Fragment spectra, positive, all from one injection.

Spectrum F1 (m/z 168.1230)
- 89.060 | 100 (C4H9O2+ (C2H9NO2 lost))
- 107.070 | 7 (C4H11O3+ (C2H7NO lost))
- 133.086 | 11 (C6H13O3+ (H2O + NH3 lost))
- 151.097 | 59 (C6H15O4+ (NH3 lost))
Which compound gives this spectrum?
Tentatively Triethylene glycol, OCCOCCOCCO (C6H14O4, [M+NH4]+). Class: Organooxygen compounds. Confidence 0.52. Retention time: 5.3 min.
Possible structures for C6H14O4 [M+NH4]+ (probability): 0.52 Triethylene glycol, OCCOCCOCCO; 0.48 something else

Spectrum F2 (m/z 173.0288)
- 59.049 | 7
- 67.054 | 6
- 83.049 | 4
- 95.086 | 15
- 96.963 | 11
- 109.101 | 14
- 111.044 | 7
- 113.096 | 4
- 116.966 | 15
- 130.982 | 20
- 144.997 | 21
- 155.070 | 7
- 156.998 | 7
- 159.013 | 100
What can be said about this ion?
Likely magnesium adduct ion: MgC4H6N4ONa+. Confidence 0.83. Retention time: 5.0 min.

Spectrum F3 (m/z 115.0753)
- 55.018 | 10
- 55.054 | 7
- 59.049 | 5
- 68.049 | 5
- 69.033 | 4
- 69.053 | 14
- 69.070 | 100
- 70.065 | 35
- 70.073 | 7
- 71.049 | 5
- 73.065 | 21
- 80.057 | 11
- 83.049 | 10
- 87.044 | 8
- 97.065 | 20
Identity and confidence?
Mass differences fit H2O to 97.065, C2H2O to 73.065, CH2O2 to 69.070. Fragments with one fitting formula: 97.065 C6H9O+, 87.044 C4H7O2+, 83.049 C5H7O+, 73.065 C4H9O+, 71.049 C4H7O+, 70.065 C4H8N+, 69.070 C5H9+, 59.049 C3H7O+, 55.054 C4H7+, 55.018 C3H3O+. Often a marker: 70.065 (proline immonium); isomers are possible. Formula: undetermined. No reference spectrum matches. Retention time: 5.2 min.

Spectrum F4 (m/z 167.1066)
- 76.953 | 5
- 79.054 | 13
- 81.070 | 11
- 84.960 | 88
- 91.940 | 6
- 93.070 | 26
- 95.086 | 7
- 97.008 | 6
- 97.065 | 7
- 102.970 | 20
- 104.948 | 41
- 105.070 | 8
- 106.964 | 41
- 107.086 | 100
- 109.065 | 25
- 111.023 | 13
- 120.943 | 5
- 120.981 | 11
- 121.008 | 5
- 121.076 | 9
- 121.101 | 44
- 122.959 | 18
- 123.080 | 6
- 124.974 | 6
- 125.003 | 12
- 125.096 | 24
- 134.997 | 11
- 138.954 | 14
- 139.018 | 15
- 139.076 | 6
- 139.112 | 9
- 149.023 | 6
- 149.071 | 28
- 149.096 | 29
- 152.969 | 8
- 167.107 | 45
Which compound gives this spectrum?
Composition C10H15O2+; not identified further. A better scan would help confirm this. Retention time: 5.2 min.

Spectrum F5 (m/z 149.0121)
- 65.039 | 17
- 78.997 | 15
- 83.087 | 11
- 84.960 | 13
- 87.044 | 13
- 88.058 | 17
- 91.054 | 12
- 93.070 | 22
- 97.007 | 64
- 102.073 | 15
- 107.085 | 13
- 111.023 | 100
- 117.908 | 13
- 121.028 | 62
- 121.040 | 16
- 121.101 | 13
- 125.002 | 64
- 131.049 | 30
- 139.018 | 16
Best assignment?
Fragments with one fitting formula: 87.044 C4H7O2+. Formula: undetermined. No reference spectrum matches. Retention time: 5.2 min.

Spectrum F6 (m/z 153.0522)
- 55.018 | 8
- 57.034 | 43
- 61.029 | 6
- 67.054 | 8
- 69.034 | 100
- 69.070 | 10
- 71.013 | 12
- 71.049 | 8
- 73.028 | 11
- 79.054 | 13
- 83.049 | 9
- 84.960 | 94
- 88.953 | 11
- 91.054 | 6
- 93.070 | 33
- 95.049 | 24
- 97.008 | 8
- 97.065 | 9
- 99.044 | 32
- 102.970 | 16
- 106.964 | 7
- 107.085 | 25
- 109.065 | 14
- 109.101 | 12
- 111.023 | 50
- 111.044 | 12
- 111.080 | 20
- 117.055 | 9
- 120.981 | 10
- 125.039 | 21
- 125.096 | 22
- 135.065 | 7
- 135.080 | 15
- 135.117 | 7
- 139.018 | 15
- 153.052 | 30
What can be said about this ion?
Composition C6H10NaO3+; not identified further. This ion alone may not settle the call. Retention time: 5.1 min.

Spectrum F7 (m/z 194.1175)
- 58.065 | 12 (C3H8N+)
- 135.044 | 52 (C8H7O2+ (C3H9N lost))
- 194.118 | 100 (C11H16NO2+ precursor)
What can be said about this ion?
Tentatively (4-carboxyphenyl)methyl-trimethylazanium, C[N+](C)(C)Cc1ccc(C(=O)O)cc1 (C11H16NO2, [M]+). Confidence 0.57. Retention time: 5.2 min.
Possible structures for C11H16NO2 [M]+ (probability): 0.57 (4-carboxyphenyl)methyl-trimethylazanium, C[N+](C)(C)Cc1ccc(C(=O)O)cc1; 0.06 (3-carboxyphenyl)methyl-trimethylazanium, C[N+](C)(C)Cc1cccc(C(=O)O)c1; 0.37 something else

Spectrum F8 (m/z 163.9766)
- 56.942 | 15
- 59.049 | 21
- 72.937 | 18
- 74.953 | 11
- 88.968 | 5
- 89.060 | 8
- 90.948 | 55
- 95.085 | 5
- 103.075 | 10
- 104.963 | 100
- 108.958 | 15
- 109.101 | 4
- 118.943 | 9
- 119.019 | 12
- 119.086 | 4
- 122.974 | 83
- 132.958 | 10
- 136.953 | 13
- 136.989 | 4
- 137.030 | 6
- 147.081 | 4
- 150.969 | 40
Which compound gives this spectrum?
Reads as inorganic or metal-containing ion. Confidence 0.80. Retention time: 5.2 min.

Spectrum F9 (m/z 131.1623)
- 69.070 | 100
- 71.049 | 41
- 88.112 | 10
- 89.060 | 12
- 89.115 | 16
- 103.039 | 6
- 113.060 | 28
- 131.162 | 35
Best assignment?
Best ion formula, uncertain: C8H20N+. What was isolated is the M+1 isotope of that ion. Confidence 0.60. Retention time: 5.1 min.

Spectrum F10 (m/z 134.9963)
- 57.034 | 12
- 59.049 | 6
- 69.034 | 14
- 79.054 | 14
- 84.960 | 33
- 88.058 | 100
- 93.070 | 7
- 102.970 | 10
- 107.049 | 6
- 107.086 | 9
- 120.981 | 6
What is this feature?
Mass differences fit CH4O to 102.970. Formula: undetermined. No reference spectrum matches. Retention time: 5.3 min.

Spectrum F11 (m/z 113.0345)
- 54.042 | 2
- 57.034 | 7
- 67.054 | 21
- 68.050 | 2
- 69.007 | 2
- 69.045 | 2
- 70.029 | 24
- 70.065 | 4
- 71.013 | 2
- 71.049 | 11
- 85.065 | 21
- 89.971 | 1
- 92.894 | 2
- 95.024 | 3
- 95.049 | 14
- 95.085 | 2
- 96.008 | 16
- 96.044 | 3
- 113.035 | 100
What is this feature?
Best ion formula, uncertain: C4H5N2O2+. The call may need more than this one scan. Retention time: 5.0 min.

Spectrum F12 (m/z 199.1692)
- 55.055 | 12 (C4H7+)
- 57.070 | 6 (C4H9+)
- 67.054 | 6 (C5H7+)
- 69.070 | 100 (C5H9+)
- 71.049 | 7 (C4H7O+)
- 74.096 | 41
- 81.070 | 11 (C6H9+)
- 83.086 | 16 (C6H11+)
- 85.065 | 7 (C5H9O+)
- 93.070 | 8 (C7H9+)
- 95.086 | 11 (C7H11+)
- 97.101 | 8 (C7H13+)
- 99.080 | 4 (C6H11O+)
- 100.076 | 13
- 107.086 | 10 (C8H11+ (C4H12O2 lost))
- 111.044 | 4
- 111.117 | 74 (C8H15+ (C4H8O2 lost))
- 121.101 | 16 (C9H13+ (C3H10O2 lost))
- 123.117 | 4 (C9H15+ (C3H8O2 lost))
- 135.117 | 5 (C10H15+ (C2H8O2 lost))
- 152.969 | 4
- 163.148 | 9 (C12H19+ (2 H2O lost))
- 181.122 | 6
- 181.159 | 5 (C12H21O+ (H2O lost))
- 184.970 | 7
- 199.170 | 10 (C12H23O2+ precursor)
What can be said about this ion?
Ion C12H23O2+, likely [M+H]+ of C12H22O2; structure open. Confidence 0.87. Retention time: 5.2 min.

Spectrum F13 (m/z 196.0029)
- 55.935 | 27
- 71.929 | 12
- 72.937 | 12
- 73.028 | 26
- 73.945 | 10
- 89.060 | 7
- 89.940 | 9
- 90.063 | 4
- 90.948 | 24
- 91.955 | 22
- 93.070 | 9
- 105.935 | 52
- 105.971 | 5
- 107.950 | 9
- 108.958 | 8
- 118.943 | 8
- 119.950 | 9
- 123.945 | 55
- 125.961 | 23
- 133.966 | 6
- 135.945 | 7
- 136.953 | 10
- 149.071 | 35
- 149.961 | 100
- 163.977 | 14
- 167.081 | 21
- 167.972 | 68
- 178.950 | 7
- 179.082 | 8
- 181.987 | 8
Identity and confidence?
Reads as inorganic or metal-containing ion. Confidence 0.80. Retention time: 5.0 min.

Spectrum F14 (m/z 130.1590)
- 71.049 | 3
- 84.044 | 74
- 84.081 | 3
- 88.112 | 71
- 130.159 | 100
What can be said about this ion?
Composition C8H20N+; not identified further. Retention time: 5.0 min.

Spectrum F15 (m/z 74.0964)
- 58.065 | 100 (C3H8N+ (CH4 lost))
- 59.073 | 92
Annotation?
Ion C4H12N+, likely [M+H]+ of C4H11N; structure open. Class: Organonitrogen compounds. Confidence 0.99. Retention time: 5.2 min.
Possible structures (probability): 0.37 N,N-Dimethylethylamine, CCN(C)C as [M+H]+; 0.13 Diethylamine, CCNCC as [M+H]+; 0.12 Tetramethylammonium, C[N+](C)(C)C as [M]+; 0.38 something else

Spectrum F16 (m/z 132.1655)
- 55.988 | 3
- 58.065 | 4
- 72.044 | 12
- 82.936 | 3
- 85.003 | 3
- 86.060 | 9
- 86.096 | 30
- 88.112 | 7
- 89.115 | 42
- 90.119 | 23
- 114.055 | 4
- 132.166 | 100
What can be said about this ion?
Best ion formula, uncertain: C8H20N+. What was isolated is the M+2 isotope of that ion. Retention time: 5.3 min.

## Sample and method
Acquired on: Q Exactive HF
Method: reverse phase, positive mode, data dependent acquisition, Q Exactive HF
Run type: pooled QC
Title: Komagataella phaffii metabolites RP MeOH
Tags: yeast, RP, metabolites
MassIVE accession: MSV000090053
